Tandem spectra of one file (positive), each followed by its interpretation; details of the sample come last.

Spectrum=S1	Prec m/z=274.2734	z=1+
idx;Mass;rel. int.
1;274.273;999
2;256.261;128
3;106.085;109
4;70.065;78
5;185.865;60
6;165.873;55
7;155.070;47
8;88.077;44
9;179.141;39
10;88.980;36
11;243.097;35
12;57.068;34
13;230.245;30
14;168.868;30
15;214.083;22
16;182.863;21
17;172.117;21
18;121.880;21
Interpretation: The ion is C16H36NO2+.

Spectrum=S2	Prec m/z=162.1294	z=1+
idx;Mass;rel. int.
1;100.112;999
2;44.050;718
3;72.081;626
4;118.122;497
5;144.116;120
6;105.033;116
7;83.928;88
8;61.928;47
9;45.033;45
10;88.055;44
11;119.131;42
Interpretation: Fragments with one fitting formula: 100.112 C6H14N+, 72.081 C4H10N+, 44.050 C2H6N+.

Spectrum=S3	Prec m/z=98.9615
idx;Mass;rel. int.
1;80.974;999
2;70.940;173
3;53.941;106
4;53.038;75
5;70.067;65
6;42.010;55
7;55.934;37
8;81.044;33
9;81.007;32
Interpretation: Likely inorganic or metal-containing ion.

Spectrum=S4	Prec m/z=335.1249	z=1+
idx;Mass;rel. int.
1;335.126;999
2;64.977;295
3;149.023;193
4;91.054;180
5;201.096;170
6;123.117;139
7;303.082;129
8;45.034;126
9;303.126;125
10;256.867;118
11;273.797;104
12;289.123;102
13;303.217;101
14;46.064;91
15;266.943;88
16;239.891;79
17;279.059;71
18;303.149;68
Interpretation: Best ion formula, uncertain: C19H20NaO4+.

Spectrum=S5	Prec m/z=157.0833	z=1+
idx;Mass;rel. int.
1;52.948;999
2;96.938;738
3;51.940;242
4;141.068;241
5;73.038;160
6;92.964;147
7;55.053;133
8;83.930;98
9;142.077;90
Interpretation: Likely inorganic or metal-containing ion.

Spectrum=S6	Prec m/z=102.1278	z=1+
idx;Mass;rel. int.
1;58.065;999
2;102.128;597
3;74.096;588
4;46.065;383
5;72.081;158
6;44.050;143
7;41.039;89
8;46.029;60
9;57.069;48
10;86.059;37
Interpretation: [M+H]+ of C6H15N, probably Triethylamine, CCN(CC)CC.
Chance of each structure for C6H15N [M+H]+: Triethylamine, CCN(CC)CC (0.80) | none of these (0.20)
Peaks: 41.039: C3H5+ | 44.050: C2H6N+ | 46.065: C2H8N+ | 57.069: C4H9+ | 58.065: C3H8N+ | 72.081: C4H10N+ | 74.096: C4H12N+ | 102.128: C6H16N+ (precursor)

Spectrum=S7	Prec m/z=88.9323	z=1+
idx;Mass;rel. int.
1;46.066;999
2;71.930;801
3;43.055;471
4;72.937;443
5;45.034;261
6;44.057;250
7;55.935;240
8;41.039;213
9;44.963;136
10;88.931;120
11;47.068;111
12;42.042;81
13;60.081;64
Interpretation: Reads as iron adduct ion (FeHO2+).

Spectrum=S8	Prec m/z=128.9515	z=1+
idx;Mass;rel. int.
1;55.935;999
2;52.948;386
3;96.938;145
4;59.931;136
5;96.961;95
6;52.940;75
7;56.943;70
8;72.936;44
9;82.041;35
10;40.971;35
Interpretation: Likely inorganic or metal-containing ion.

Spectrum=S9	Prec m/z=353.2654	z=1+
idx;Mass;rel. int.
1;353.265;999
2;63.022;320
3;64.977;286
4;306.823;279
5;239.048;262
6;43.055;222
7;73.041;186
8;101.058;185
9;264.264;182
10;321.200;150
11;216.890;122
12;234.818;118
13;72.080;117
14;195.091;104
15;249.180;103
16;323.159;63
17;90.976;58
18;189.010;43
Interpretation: Fragments with one fitting formula: 72.080 C4H10N+, 63.022 C5H3+, 43.055 C3H7+.

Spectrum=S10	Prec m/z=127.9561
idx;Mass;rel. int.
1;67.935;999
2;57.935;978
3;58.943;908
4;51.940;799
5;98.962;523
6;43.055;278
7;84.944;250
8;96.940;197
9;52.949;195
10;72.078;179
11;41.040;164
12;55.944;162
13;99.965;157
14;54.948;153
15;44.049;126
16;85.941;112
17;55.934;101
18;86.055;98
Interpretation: Likely inorganic or metal-containing ion.

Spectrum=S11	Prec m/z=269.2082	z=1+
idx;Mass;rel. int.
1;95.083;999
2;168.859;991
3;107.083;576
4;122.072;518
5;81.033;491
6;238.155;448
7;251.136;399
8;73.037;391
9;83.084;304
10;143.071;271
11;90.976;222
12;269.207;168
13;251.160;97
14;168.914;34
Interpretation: Best ion formula, uncertain: C14H30NaO3+.

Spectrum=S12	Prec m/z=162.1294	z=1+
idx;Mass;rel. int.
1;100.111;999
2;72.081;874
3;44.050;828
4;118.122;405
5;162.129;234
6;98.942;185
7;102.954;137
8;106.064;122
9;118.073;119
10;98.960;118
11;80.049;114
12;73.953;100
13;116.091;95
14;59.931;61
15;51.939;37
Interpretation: Fragments with one fitting formula: 100.111 C6H14N+, 80.049 C5H6N+, 72.081 C4H10N+, 44.050 C2H6N+.

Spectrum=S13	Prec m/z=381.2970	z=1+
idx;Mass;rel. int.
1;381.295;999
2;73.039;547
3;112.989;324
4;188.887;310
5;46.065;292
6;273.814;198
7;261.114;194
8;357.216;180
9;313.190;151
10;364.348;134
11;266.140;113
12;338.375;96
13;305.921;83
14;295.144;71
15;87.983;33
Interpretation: Fragments with one fitting formula: 73.039 C2H5N2O+, 46.065 C2H8N+.

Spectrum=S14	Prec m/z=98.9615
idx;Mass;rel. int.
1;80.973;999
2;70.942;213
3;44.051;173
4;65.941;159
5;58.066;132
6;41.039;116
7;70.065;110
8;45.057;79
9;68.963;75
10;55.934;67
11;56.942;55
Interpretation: Likely inorganic or metal-containing ion.

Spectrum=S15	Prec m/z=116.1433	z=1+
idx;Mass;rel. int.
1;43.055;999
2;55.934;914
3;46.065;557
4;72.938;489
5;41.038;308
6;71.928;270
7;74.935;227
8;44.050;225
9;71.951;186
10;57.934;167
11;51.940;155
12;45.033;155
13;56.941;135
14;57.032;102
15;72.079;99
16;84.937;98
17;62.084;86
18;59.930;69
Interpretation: C7H18N+; most likely C7H17N as [M+H]+. No structure assigned. Much of the strong signal is not assigned to this ion.

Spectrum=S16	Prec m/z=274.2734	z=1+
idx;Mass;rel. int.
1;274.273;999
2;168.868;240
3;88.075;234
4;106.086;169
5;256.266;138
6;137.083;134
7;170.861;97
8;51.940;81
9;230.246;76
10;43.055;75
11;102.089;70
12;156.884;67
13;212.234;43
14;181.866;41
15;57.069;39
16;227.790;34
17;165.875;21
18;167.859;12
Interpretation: The ion is C16H36NO2+.

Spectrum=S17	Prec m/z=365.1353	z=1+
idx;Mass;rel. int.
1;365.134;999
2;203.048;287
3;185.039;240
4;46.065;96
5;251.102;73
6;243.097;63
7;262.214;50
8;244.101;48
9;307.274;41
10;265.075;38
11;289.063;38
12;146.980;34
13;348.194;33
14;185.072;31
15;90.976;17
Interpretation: Precursor loses C6H12O6 to 185.072. Fragments with one fitting formula: 46.065 C2H8N+.

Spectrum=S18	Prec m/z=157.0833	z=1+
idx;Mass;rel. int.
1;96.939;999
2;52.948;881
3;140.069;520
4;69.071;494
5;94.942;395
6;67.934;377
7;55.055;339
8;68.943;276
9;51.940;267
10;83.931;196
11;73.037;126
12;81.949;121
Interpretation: Likely inorganic or metal-containing ion.

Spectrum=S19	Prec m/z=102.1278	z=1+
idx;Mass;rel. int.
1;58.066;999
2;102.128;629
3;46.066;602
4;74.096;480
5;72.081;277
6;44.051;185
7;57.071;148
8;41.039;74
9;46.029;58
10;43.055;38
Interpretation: [M+H]+ of C6H15N, probably Triethylamine, CCN(CC)CC.
Chance of each structure for C6H15N [M+H]+: Triethylamine, CCN(CC)CC (0.80) | none of these (0.20)
Peaks: 41.039: C3H5+ | 46.066: C2H8N+ | 57.071: C4H9+ | 58.066: C3H8N+ | 72.081: C4H10N+ | 74.096: C4H12N+ | 102.128: C6H16N+ (precursor)

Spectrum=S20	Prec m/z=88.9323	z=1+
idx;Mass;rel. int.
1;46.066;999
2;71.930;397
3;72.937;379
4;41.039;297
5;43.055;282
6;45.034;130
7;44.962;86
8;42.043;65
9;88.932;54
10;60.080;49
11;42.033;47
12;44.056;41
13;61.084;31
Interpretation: Reads as iron adduct ion (FeHO2+).

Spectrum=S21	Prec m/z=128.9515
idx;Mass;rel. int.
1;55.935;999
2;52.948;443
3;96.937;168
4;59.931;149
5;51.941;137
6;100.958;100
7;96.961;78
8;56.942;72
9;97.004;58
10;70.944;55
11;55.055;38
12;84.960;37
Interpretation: Likely inorganic or metal-containing ion.

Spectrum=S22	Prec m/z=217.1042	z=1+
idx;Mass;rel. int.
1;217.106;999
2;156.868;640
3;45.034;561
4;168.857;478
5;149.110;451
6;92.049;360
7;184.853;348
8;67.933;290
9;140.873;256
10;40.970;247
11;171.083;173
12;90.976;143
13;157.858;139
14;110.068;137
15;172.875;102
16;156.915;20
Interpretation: Fragments with one fitting formula: 92.049 C6H6N+, 45.034 C2H5O+.

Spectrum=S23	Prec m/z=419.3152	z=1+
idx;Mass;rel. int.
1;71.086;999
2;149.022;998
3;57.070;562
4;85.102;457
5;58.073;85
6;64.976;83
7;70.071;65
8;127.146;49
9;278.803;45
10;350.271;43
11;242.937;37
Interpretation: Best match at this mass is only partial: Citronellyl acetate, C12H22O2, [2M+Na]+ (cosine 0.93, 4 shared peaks). Candidate ion formulas, none certain: C26H43O4+ 0.83. If right, neutral C26H42O4, [M+H]+. Under C26H43O4+: fragment formulas: 149.022 C8H5O3+, 85.102 C6H13+, 71.086 C5H11+, 57.070 C4H9+.

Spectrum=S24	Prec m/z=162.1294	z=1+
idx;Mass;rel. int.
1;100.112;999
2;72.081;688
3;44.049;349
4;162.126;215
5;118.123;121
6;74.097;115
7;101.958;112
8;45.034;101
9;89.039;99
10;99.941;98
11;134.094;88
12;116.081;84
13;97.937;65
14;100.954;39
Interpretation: Fragments with one fitting formula: 100.112 C6H14N+, 89.039 C7H5+, 72.081 C4H10N+, 44.049 C2H6N+.

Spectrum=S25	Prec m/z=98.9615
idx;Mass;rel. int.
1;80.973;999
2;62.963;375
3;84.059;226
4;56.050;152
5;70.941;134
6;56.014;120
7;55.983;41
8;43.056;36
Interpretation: Likely inorganic or metal-containing ion.

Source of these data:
Organism or sample type: Homo sapiens
Instrument: 6545 Q-TOF LC/MS
Study: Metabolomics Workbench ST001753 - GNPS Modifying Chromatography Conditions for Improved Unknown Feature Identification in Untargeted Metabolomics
